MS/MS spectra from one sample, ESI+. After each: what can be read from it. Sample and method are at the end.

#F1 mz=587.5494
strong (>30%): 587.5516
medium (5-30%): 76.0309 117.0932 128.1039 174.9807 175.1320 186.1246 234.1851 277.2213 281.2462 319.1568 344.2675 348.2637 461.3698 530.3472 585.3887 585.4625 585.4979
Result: Ion formula probably C36H72N2NaO2+. Another ion of the same compound would help confirm this. Elutes at 9.1 min.

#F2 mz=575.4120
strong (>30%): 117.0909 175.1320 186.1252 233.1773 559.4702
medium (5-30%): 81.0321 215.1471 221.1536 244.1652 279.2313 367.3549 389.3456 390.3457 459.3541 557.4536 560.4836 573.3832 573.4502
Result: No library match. Formula: undetermined. Low-mass fragments fit 117.0909 C6H13O2+. Elutes at 9.0 min.

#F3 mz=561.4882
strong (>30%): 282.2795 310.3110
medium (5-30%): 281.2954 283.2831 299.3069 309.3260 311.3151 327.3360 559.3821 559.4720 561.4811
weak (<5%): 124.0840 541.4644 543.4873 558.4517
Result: Ion formula probably C36H65O4+. A better scan would help confirm this. Some main peaks are unassigned, so the spectrum may be mixed. Elutes at 9.1 min.

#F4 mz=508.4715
strong (>30%): 234.2231 [C16H28N+] 490.4615 [C32H60NO2+ loss of H2O]
medium (5-30%): 81.0741 122.0951 135.1178 [C10H15+] 140.0948 140.1545 142.0231 147.1133 222.2225 [C15H28N+] 235.2242 252.2314 254.2457 262.2533 [C18H32N+] 369.3482 472.4714 491.4708 506.3299
Result: C32H62NO3+; most likely C32H61NO3 as [M+H]+. No structure assigned. Elutes at 9.0 min.

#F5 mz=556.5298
strong (>30%): 538.5190 [C34H68NO3+ loss of H2O] 556.5311 [C34H70NO4+ (precursor)]
medium (5-30%): 124.0852 240.2709 252.2678 268.2651 [C17H34NO+] 270.2796 [C17H36NO+] 271.2830 520.5090 [C34H66NO2+ loss of 2 H2O] 539.5263 540.5240 554.4356 554.4972
weak (<5%): 286.2839 288.2888 312.2941 521.5139 536.5009
Result: Likely the lipid Cer 34:0;O3 (C34H69NO4, [M+H]+). A better scan would help confirm this. Elutes at 9.3 min.

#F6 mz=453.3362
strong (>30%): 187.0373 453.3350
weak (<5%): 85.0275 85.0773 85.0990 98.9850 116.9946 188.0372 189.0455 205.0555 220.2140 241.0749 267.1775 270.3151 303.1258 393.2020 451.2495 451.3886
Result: Composition C30H45O3+; not identified further. A better scan would help confirm this. Elutes at 9.2 min.

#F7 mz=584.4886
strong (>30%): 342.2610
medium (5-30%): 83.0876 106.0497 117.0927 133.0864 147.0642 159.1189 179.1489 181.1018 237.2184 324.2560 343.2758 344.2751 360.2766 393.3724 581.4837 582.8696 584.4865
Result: Ion formula probably C34H66NO6+. Elutes at 9.4 min.

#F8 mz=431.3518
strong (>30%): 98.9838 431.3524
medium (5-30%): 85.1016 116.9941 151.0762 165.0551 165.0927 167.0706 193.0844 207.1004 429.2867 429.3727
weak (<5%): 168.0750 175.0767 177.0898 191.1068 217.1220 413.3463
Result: Ion formula probably C28H47O3+. A better scan would help confirm this. Elutes at 9.2 min.

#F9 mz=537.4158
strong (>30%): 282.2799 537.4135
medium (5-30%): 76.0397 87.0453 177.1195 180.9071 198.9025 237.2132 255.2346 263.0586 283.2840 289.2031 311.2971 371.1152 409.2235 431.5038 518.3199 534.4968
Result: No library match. Formula: undetermined. Low-mass fragments fit 76.0397 C2H6NO2+. Elutes at 9.3 min.

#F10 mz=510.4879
strong (>30%): 236.2382 [C16H30N+] 264.2695 [C18H34N+] 492.4771 [C32H62NO2+ loss of H2O] 493.4829
medium (5-30%): 83.0878 224.2371 [C15H30N+] 227.1997 237.2413 252.2709 254.2447 255.2550 265.2714 282.2765 283.2895 474.4630 475.4685 494.4694 507.3334
Result: C32H64NO3+; most likely C32H63NO3 as [M+H]+. No structure assigned. A better scan would help confirm this. Elutes at 9.3 min.

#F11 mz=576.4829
strong (>30%): 227.2010 [C14H27O2+]
medium (5-30%): 199.1697 [C12H23O2+] 228.2058 255.2262 283.2596 562.4929 573.3586 574.4907 576.4838 [C32H66NO7+ (precursor)]
weak (<5%): 105.0750 184.1249 243.0905 305.3234 310.3127 324.2970 392.3586 558.4610 573.4058
Result: C32H66NO7+; most likely C32H62O7 as [M+NH4]+. No structure assigned. A better scan would help confirm this. Elutes at 9.2 min.
Chance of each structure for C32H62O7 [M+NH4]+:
CCCCCCCCCCCC(=O)OCCOCCOCCOCCOC(=O)CCCCCCCCCCC, p=24%
other, p=76%

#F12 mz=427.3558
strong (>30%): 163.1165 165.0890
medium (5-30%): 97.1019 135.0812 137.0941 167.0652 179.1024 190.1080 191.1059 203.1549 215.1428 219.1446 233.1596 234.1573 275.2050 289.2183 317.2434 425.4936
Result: Composition C29H47O2+; not identified further. A better scan would help confirm this. Some main peaks are unassigned, so the spectrum may be mixed. Elutes at 9.3 min.

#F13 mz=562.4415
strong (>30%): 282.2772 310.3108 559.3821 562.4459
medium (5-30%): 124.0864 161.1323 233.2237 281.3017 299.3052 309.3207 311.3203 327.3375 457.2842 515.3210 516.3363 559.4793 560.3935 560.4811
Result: Ion formula probably C32H61NNaO5+. Another ion of the same compound would help confirm this. Elutes at 9.3 min.

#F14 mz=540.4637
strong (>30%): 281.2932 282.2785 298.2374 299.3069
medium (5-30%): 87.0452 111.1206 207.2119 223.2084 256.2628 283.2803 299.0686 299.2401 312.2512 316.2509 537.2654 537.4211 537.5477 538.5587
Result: Composition C32H62NO5+; not identified further. A better scan would help confirm this. Elutes at 9.3 min.

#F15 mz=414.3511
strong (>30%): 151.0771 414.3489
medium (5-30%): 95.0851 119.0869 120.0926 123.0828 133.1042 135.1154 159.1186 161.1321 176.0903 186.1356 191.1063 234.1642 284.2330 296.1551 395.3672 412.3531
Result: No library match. Formula: undetermined. Low-mass fragments fit 95.0851 C7H11+. Elutes at 9.1 min.

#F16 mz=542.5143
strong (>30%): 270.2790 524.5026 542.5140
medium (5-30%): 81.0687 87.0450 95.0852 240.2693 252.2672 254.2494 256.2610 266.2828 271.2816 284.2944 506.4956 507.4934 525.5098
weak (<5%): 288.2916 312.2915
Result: Composition C33H68NO4+; not identified further. Elutes at 9.1 min.

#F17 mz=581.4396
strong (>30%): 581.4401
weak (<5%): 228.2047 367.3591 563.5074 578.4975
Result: Ion formula probably C32H62NaO7+. Another ion of the same compound would help confirm this. Elutes at 9.2 min.

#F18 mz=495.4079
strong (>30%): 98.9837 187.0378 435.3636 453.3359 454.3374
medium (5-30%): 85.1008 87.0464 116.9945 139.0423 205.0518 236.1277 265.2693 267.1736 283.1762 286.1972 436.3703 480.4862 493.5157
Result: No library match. Formula: undetermined. Low-mass fragments fit 85.1008 C6H13+. Elutes at 9.2 min.

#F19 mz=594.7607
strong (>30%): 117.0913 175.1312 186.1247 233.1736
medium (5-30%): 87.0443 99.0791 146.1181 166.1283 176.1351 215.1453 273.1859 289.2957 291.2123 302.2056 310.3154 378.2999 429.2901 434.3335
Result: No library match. Formula: undetermined. Low-mass fragments fit 146.1181 C7H16NO2+, 117.0913 C6H13O2+, 87.0443 C4H7O2+. Elutes at 9.3 min.

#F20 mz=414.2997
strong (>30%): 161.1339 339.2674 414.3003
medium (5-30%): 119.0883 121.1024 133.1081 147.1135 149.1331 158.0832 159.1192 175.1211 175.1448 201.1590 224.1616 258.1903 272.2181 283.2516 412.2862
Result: Composition C26H40NO3+; not identified further. Elutes at 9.2 min.

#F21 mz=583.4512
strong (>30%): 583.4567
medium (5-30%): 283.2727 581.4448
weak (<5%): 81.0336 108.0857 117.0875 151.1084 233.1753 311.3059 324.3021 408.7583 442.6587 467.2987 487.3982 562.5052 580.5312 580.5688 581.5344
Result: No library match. Formula: undetermined. Low-mass fragments fit 151.1084 C5H15N2O3+, 81.0336 C5H5O+. Elutes at 9.2 min.

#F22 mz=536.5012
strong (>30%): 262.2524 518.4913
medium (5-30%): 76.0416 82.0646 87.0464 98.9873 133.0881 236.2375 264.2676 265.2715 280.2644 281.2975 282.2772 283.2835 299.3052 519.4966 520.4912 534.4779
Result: Composition C34H66NO3+; not identified further. A better scan would help confirm this. Elutes at 9.4 min.

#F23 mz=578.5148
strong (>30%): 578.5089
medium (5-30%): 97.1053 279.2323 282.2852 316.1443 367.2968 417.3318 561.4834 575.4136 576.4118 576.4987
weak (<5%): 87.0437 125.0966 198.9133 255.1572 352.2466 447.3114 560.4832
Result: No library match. Formula: undetermined. Low-mass fragments fit 125.0966 C8H13O+, 87.0437 C4H7O2+. Elutes at 9.4 min.

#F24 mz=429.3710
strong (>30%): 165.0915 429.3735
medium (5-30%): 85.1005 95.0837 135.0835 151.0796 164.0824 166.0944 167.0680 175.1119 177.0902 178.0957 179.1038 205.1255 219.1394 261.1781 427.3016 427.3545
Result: Composition C29H49O2+; not identified further. A better scan would help confirm this. Elutes at 9.3 min.

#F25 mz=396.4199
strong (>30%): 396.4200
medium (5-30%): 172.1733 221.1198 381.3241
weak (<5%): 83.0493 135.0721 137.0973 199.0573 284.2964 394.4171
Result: Ion formula probably C26H54NO+. Elutes at 9.4 min.

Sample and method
Sample origin: Homo sapiens
Mass spectrometer: maXis impact HD
Run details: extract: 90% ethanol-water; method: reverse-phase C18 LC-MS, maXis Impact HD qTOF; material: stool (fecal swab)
Project: American Gut Phase 1 - Metabolomics
Accession: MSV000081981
